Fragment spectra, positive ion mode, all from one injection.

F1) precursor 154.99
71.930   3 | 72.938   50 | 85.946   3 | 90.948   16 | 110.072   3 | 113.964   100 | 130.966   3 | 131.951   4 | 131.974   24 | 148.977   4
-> Reads as inorganic or metal-containing ion. Confidence 0.80. tR 1.3 min.

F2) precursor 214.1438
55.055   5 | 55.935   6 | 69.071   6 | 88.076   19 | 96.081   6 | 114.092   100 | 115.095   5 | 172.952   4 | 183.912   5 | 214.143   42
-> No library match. No formula scored well. Low-mass fragments fit 114.092 C6H12NO+, 96.081 C6H10N+, 88.076 C4H10NO+. tR 1.4 min.

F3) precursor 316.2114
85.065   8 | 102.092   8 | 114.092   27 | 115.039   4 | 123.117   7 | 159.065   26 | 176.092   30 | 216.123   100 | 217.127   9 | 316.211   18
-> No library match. No formula scored well. Low-mass fragments fit 114.092 C6H12NO+, 102.092 C5H12NO+, 85.065 C5H9O+. tR 1.3 min.

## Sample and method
Organism: Euphorbiaceae
Acquired on: Q-Exactive Plus
Preparation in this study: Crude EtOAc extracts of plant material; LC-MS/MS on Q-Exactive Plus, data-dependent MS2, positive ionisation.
Run details: setting: New Caledonia; extract: ethyl acetate; material: plant crude extract; method: Q-Exactive Plus, ddMS2, positive mode
Title: New Caledonian Euphorbiaceae part2
